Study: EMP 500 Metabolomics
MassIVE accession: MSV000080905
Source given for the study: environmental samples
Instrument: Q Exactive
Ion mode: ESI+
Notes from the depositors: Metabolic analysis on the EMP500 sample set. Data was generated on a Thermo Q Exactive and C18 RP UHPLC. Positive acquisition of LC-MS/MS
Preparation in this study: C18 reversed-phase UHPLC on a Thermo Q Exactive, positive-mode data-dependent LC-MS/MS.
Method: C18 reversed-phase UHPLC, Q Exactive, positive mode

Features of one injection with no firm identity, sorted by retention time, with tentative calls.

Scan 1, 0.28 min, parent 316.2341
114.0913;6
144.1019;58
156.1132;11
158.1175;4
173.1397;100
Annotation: Formula: undetermined. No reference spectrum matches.

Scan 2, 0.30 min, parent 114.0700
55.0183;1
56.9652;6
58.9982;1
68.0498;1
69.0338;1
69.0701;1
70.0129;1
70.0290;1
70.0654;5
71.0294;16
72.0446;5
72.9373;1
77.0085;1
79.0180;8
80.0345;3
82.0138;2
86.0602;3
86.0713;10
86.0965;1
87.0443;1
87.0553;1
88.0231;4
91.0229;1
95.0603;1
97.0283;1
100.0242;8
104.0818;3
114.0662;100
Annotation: Formula: undetermined. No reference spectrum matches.

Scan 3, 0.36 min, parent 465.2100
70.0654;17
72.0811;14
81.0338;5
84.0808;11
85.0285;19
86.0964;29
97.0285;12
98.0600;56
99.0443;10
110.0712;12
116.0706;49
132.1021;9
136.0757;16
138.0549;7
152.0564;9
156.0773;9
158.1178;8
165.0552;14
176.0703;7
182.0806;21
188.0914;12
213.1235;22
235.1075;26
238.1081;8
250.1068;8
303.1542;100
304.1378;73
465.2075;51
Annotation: Low-mass fragments fit 158.1178 C8H16NO2+, 132.1021 C6H14NO2+, 116.0706 C5H10NO2+, 110.0712 C5H8N3+, 99.0443 C5H7O2+, 97.0285 C5H5O2+, 86.0964 C5H12N+, 85.0285 C4H5O2+, 84.0808 C5H10N+, 72.0811 C4H10N+, 70.0654 C4H8N+. Possible markers: 86.0964 (leucine or isoleucine immonium), 70.0654 (proline immonium). Formula: undetermined. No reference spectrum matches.

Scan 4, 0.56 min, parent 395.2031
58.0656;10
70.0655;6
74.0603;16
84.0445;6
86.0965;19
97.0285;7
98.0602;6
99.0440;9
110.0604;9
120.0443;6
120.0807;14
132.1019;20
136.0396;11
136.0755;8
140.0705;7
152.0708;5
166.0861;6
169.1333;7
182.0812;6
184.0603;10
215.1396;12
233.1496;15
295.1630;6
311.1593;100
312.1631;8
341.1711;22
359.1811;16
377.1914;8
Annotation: C16H31N2O9+; most likely C16H30N2O9 as [M+H]+. No structure assigned. Class: Carboxylic acids and derivatives.
Peak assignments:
  377.1914 C16H29N2O8+ loss of H2O
  359.1811 C16H27N2O7+ loss of 2 H2O
  341.1711 C16H25N2O6+ loss of 3 H2O
  311.1593 C15H23N2O5+ loss of CH8O4
  233.1496 C10H21N2O4+ loss of C6H10O5
  215.1396 C10H19N2O3+ loss of C6H12O6
  184.0603 C8H10NO4+
  182.0812 C9H12NO3+
  169.1333 C9H17N2O+
  166.0861 C9H12NO2+
  152.0708 C8H10NO2+
  140.0705 C7H10NO2+
  136.0755 C8H10NO+
  136.0396 C7H6NO2+
  132.1019 C6H14NO2+
  120.0807 C8H10N+
  120.0443 C7H6NO+
  110.0604 C6H8NO+
  99.0440 C5H7O2+
  98.0602 C5H8NO+
  97.0285 C5H5O2+
  86.0965 C5H12N+
  84.0445 C4H6NO+
  74.0603 C3H8NO+
  70.0655 C4H8N+
  58.0656 C3H8N+

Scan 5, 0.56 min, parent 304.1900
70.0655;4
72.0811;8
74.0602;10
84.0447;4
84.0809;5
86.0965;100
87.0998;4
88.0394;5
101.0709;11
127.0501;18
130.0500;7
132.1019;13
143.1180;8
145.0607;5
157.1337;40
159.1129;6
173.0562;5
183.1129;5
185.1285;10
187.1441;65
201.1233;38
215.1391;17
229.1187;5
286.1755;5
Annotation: Low-mass fragments fit 157.1337 C8H17N2O+, 143.1180 C7H15N2O+, 130.0500 C5H8NO3+, 101.0709 C4H9N2O+, 88.0394 C3H6NO2+, 86.0965 C5H12N+, 74.0602 C3H8NO+, 72.0811 C4H10N+. Possible markers: 86.0965 (leucine or isoleucine immonium). Formula: undetermined. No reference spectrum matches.

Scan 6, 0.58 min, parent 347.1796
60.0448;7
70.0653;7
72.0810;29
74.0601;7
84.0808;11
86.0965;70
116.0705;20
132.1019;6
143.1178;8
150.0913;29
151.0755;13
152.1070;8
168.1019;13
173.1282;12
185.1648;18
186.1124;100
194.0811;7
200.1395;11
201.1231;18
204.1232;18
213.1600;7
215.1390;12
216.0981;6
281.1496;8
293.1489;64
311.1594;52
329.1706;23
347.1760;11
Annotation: C15H27N2O7+; most likely C15H26N2O7 as [M+H]+. No structure assigned. Class: Carboxylic acids and derivatives.
Peak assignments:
  329.1706 C15H25N2O6+ loss of H2O
  311.1594 C15H23N2O5+ loss of 2 H2O
  293.1489 C15H21N2O4+ loss of 3 H2O
  281.1496 C14H21N2O4+ loss of CH6O3
  215.1390 C10H19N2O3+ loss of C5H8O4
  213.1600 C11H21N2O2+ loss of C4H6O5
  204.1232 C9H18NO4+ loss of C6H9NO3
  201.1231 C9H17N2O3+ loss of C6H10O4
  186.1124 C9H16NO3+ loss of C6H11NO4
  185.1648 C10H21N2O+ loss of C5H6O6
  173.1282 C8H17N2O2+ loss of C7H10O5
  168.1019 C9H14NO2+ loss of C6H13NO5
  152.1070 C9H14NO+ loss of C6H13NO6
  151.0755 C9H11O2+ loss of C6H16N2O5
  150.0913 C9H12NO+ loss of C6H15NO6
  143.1178 C7H15N2O+
  132.1019 C6H14NO2+
  116.0705 C5H10NO2+
  86.0965 C5H12N+
  84.0808 C5H10N+
  74.0601 C3H8NO+
  72.0810 C4H10N+
  70.0653 C4H8N+
  60.0448 C2H6NO+

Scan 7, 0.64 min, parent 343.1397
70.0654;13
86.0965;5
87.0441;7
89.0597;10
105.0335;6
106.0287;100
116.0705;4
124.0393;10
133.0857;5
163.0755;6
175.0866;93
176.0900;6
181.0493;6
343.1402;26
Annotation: C17H19N4O4+; most likely C17H18N4O4 as [M+H]+. No structure assigned.
Possible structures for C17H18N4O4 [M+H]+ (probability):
  52% 2,5-bis(pyridine-3-carbonylamino)pentanoic acid, O=C(NCCCC(NC(=O)c1cccnc1)C(=O)O)c1cccnc1
  48% something else
Peak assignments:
  343.1402 precursor
  181.0493 C9H9O4+ loss of C8H10N4
  175.0866 C10H11N2O+ loss of C7H8N2O3
  163.0755 C10H11O2+ loss of C7H8N4O2
  124.0393 C6H6NO2+
  116.0705 C5H10NO2+
  106.0287 C6H4NO+
  105.0335 C7H5O+
  87.0441 C4H7O2+
  86.0965 C5H12N+
  70.0654 C4H8N+

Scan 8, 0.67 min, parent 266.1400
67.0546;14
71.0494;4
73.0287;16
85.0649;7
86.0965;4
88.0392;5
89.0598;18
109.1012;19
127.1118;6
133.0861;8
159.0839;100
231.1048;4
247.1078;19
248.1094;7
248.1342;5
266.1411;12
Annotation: Ion formula probably C11H24NO4S+.
Peak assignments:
  266.1411 precursor
  231.1048 C11H19O3S+ loss of H2O + NH3
  159.0839 C8H15OS+ loss of C3H9NO3
  133.0861 C6H13O3+ loss of C5H11NOS
  127.1118 C8H15O+ loss of C3H9NO3S
  109.1012 C8H13+ loss of C3H11NO4S
  89.0598 C4H9O2+ loss of C7H15NO2S
  88.0392 C3H6NO2+ loss of C8H18O2S
  86.0965 C5H12N+ loss of C6H12O4S
  85.0649 C5H9O+ loss of C6H15NO3S
  73.0287 C3H5O2+ loss of C8H19NO2S
  71.0494 C4H7O+ loss of C7H17NO3S
  67.0546 C5H7+ loss of C6H17NO4S

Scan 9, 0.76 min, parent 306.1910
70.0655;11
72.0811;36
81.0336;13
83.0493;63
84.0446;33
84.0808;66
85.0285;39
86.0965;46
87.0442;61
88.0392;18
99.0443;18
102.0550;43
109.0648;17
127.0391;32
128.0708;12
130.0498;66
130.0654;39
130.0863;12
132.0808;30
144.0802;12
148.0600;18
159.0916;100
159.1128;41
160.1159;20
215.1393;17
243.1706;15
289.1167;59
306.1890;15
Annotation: Ion formula probably C14H28NO6+. This scan alone may not settle the call.
Peak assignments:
  306.1890 precursor
  148.0600 C5H10NO4+ loss of C9H18O2
  144.0802 C10H10N+ loss of C4H18O6
  132.0808 C9H10N+ loss of C5H18O6
  130.0863 C6H12NO2+ loss of C8H16O4
  130.0654 C9H8N+ loss of C5H20O6
  130.0498 C5H8NO3+ loss of C9H20O3
  128.0708 C6H10NO2+ loss of C8H18O4
  127.0391 C6H7O3+ loss of C8H21NO3
  109.0648 C7H9O+ loss of C7H19NO5
  102.0550 C4H8NO2+
  99.0443 C5H7O2+
  88.0392 C3H6NO2+
  87.0442 C4H7O2+
  86.0965 C5H12N+
  85.0285 C4H5O2+
  84.0808 C5H10N+
  84.0446 C4H6NO+
  83.0493 C5H7O+
  81.0336 C5H5O+
  72.0811 C4H10N+
  70.0655 C4H8N+

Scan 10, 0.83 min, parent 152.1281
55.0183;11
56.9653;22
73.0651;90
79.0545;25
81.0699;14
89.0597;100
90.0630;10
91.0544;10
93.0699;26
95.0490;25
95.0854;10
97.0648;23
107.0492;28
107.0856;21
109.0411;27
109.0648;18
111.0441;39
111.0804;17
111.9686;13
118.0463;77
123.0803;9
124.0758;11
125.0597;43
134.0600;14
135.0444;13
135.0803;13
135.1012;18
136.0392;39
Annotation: Tentatively 2-(2-Ethoxyethoxy)ethanol, CCOCCOCCO (C6H14O3, [M+NH4]+). Much of the strong signal is not assigned to this ion.

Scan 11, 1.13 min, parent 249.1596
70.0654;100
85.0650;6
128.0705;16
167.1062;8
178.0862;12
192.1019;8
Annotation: Formula candidates: C14H21N2O2+ 0.87. Top candidate: [M+H]+ of C14H20N2O2. Under C14H21N2O2+: assigned ions: 192.1019 C11H14NO2+, 178.0862 C10H12NO2+, 167.1062 C10H15O2+, 128.0705 C6H10NO2+, 85.0650 C5H9O+, 70.0654 C4H8N+. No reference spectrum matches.

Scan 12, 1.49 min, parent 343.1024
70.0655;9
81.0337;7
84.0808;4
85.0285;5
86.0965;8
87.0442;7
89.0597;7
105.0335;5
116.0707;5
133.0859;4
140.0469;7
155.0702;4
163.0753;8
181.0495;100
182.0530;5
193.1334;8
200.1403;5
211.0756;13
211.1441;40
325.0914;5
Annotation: C15H19O9+; most likely C15H18O9 as [M+H]+. No structure assigned.
Peak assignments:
  325.0914 C15H17O8+ loss of H2O
  211.0756 C14H11O2+ loss of CH8O7
  181.0495 C9H9O4+ loss of C6H10O5
  163.0753 C10H11O2+ loss of C5H8O7
  155.0702 C8H11O3+ loss of C7H8O6
  133.0859 C6H13O3+
  105.0335 C7H5O+
  89.0597 C4H9O2+
  87.0442 C4H7O2+
  85.0285 C4H5O2+
  81.0337 C5H5O+

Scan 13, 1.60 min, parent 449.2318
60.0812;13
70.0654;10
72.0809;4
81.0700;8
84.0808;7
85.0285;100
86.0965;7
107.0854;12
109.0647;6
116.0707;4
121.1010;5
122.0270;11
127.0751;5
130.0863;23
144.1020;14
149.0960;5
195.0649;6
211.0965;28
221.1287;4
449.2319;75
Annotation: Low-mass fragments fit 144.1020 C7H14NO2+, 107.0854 C8H11+, 86.0965 C5H12N+, 85.0285 C4H5O2+, 84.0808 C5H10N+, 81.0700 C6H9+, 70.0654 C4H8N+, 60.0812 C3H10N+. Possible markers: 85.0285 (the acylcarnitine marker). Formula candidates: C20H37N2O7S+ 0.21. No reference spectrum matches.

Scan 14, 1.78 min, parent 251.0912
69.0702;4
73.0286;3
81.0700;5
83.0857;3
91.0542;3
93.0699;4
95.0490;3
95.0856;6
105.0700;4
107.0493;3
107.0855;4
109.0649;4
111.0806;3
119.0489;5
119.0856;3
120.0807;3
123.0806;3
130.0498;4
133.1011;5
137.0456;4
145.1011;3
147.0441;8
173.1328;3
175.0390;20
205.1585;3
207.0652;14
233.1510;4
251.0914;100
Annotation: Mass differences fit C5H8O4 to 119.0489. Low-mass fragments fit 145.1011 C11H13+, 133.1011 C10H13+, 130.0498 C5H8NO3+, 123.0806 C8H11O+, 120.0807 C8H10N+, 119.0856 C9H11+, 111.0806 C7H11O+, 109.0649 C7H9O+, 107.0855 C8H11+, 107.0493 C7H7O+, 105.0700 C8H9+, 95.0856 C7H11+, 93.0699 C7H9+, 91.0542 C7H7+, 83.0857 C6H11+, 81.0700 C6H9+, 73.0286 C3H5O2+, 69.0702 C5H9+. Possible markers: 120.0807 (phenylalanine immonium), 91.0542 (benzyl or tropylium). Formula: undetermined. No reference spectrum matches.

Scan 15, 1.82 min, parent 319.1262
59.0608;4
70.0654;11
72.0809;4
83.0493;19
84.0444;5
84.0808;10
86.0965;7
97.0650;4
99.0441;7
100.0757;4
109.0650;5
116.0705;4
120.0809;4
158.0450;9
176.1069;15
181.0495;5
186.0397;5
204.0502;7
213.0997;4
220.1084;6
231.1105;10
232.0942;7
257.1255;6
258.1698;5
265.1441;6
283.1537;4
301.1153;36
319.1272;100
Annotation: Ion formula probably C14H20N2NaO5+.
Peak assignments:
  319.1272 precursor
  301.1153 C14H18N2NaO4+ loss of H2O
  257.1255 C13H18N2NaO2+ loss of CH2O3
  232.0942 C11H15NNaO3+ loss of C3H5NO2
  231.1105 C11H16N2NaO2+ loss of C3H4O3
  220.1084 C13H16O3+•
  213.0997 C11H14N2NaO+ loss of C3H6O4
  204.0502 C8H9N2NaO3+•
  186.0397 C7H8NO5+ loss of C7H12NNa
  181.0495 C9H9O4+ loss of C5H11N2NaO
  176.1069 C11H14NO+ loss of C3H6NNaO4
  158.0450 C6H8NO4+ loss of C8H12NNaO
  120.0809 C8H10N+ loss of C6H10NNaO5
  116.0705 C5H10NO2+
  109.0650 C7H9O+
  100.0757 C5H10NO+
  99.0441 C5H7O2+
  97.0650 C6H9O+
  86.0965 C5H12N+
  84.0808 C5H10N+
  84.0444 C4H6NO+
  83.0493 C5H7O+
  72.0809 C4H10N+
  70.0654 C4H8N+
  59.0608 C2H7N2+
